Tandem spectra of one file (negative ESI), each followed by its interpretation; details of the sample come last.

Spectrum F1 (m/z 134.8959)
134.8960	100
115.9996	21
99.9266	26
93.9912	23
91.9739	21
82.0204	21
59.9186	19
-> Reads as inorganic or metal-containing ion. A better scan would help confirm this. The spectrum may be mixed. Observed at 31.6 min. Energy setting: 53.

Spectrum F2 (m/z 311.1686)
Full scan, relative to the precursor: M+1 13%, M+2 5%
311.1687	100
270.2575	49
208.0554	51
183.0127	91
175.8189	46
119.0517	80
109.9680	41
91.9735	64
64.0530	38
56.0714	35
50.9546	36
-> Ion formula probably C17H27O3S-. A better scan would help confirm this. Observed at 31.4 min. Energy setting: 53.

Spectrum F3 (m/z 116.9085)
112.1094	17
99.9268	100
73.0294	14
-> Reads as inorganic or metal-containing ion. A better scan would help confirm this. The spectrum may be mixed. Observed at 31.5 min. Energy setting: 53.

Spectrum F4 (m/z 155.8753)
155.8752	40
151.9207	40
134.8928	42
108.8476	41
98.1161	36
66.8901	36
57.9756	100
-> Reads as inorganic or metal-containing ion. Observed at 31.4 min. Energy setting: 53.

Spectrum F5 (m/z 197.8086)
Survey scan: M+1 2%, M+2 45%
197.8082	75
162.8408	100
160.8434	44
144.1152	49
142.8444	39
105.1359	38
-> Reads as inorganic or metal-containing ion. Observed at 31.5 min. Energy setting: 53.

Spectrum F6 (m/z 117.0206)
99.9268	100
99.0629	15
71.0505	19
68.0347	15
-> Reads as inorganic or metal-containing ion. A better scan would help confirm this. The spectrum may be mixed. Observed at 31.5 min. Energy setting: 53.

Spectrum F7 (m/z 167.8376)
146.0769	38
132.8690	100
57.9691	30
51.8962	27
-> Reads as inorganic or metal-containing ion. Observed at 31.5 min. Energy setting: 53.

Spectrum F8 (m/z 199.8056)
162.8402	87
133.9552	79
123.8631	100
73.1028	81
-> Reads as inorganic or metal-containing ion. Observed at 31.4 min. Energy setting: 53.

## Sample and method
Species: Rattus norvegicus
Instrument: Thermo Q Exactive Orbitrap
Study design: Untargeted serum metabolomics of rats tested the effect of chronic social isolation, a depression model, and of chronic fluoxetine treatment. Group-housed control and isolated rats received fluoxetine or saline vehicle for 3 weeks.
Dose: 15 mg/kg/day
Health: control (group housed)
Material: serum
Treatment: fluoxetine
Time: 3 weeks treatment
Data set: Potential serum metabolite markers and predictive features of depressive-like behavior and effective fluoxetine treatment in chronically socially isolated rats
